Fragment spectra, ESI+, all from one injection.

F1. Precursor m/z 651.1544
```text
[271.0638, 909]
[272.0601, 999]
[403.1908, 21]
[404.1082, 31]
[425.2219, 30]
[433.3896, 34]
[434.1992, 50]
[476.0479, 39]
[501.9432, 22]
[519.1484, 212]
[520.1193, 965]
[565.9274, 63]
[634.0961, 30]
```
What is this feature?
The ion is C29H31O17+. A better scan would help confirm this. RT = 63.8 min CE 35.

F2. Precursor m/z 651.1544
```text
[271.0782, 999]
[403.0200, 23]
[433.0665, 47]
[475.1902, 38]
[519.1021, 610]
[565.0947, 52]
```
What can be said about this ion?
The ion is C29H31O17+. A better scan would help confirm this. Some main peaks are unassigned, so the spectrum may be mixed. RT = 63.9 min CE 35.

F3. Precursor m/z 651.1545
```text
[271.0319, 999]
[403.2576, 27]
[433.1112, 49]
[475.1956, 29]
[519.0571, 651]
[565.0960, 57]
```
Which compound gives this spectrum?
The ion is C29H31O17+. A better scan would help confirm this. RT = 64.0 min CE 35.

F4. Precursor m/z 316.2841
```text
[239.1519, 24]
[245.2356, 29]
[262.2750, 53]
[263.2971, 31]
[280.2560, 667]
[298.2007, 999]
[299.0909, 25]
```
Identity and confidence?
Ion formula probably C18H38NO3+. A better scan would help confirm this. Some main peaks are unassigned, so the spectrum may be mixed. RT = 64.2 min CE 35.

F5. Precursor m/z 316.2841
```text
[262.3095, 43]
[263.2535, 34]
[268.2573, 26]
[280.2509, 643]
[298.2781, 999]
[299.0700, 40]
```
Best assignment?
Ion formula probably C18H38NO3+. A better scan would help confirm this. RT = 64.2 min CE 35.

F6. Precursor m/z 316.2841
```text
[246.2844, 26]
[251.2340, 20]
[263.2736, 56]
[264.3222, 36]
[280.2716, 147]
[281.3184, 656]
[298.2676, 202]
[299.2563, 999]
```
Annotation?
Ion formula probably C18H38NO3+. Some main peaks are unassigned, so the spectrum may be mixed. RT = 64.2 min CE 35.

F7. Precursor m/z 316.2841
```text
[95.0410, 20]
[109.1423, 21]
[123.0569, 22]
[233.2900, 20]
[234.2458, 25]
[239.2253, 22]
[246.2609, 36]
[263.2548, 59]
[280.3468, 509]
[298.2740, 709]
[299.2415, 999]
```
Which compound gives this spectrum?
Ion formula probably C18H38NO3+. Some main peaks are unassigned, so the spectrum may be mixed. RT = 64.3 min CE 35.

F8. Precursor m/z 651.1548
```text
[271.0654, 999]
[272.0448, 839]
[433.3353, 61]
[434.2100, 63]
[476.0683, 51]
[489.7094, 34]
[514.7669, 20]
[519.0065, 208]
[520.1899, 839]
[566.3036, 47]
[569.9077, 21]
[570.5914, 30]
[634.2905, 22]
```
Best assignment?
The ion is C29H31O17+. A better scan would help confirm this. RT = 64.3 min CE 35.

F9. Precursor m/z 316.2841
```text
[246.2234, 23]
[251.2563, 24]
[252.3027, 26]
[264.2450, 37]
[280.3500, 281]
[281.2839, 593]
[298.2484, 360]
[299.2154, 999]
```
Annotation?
Ion formula probably C18H38NO3+. Some main peaks are unassigned, so the spectrum may be mixed. RT = 64.3 min CE 35.

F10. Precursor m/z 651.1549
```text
[271.0533, 999]
[272.0842, 837] <C19H12O2+•>
[404.0397, 26]
[434.2035, 58]
[489.8639, 28]
[502.2242, 23]
[519.2969, 360]
[520.1985, 889]
[565.8343, 95]
[633.5181, 27]
```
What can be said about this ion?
The ion is C29H31O17+. A better scan would help confirm this. (p = 0.98). RT = 64.3 min CE 35.

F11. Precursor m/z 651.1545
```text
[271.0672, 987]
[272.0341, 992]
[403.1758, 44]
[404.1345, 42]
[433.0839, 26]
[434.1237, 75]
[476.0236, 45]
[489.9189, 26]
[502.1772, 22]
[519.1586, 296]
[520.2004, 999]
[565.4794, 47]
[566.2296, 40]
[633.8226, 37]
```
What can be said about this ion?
The ion is C29H31O17+. A better scan would help confirm this. RT = 64.3 min CE 35.

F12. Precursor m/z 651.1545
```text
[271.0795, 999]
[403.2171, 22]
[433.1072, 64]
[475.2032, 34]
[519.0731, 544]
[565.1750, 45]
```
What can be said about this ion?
The ion is C29H31O17+. A better scan would help confirm this. RT = 64.4 min CE 35.

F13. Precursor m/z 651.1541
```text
[271.0648, 999] <C8H15O10+>
[433.1503, 58] <C22H25O9+>
[475.2100, 38]
[519.1477, 609] <C25H27O12+ loss of C4H4O5>
[565.0378, 61]
```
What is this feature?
The ion is C29H31O17+. A better scan would help confirm this. (p = 0.98). RT = 64.4 min CE 35.

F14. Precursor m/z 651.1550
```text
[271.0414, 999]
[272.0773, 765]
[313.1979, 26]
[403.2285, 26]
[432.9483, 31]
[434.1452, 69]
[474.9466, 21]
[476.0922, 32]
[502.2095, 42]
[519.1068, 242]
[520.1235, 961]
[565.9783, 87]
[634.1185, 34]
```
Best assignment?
The ion is C29H31O17+. A better scan would help confirm this. RT = 64.7 min CE 35.

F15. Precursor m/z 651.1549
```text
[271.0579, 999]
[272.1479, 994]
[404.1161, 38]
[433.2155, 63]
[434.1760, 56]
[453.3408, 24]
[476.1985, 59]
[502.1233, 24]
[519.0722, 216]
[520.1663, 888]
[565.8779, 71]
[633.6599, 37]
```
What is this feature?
The ion is C29H31O17+. A better scan would help confirm this. Some main peaks are unassigned, so the spectrum may be mixed. RT = 64.7 min CE 35.

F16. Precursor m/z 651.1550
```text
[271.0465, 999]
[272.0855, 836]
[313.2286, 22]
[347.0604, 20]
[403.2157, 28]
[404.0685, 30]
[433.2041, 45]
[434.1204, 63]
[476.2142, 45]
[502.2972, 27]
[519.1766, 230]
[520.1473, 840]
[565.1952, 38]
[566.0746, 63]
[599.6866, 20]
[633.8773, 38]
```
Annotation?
The ion is C29H31O17+. A better scan would help confirm this. RT = 64.8 min CE 35.

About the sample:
Listed for the study as a whole: Petroselinum crispum, blank sample
Instrument: LTQ-FT (Thermo Fisher Scientific)
This injection: organism: Petroselinum crispum; treatment: greenhouse grown; cultivar: Paramount
Data set: LC-MS analysis of parsley
Repository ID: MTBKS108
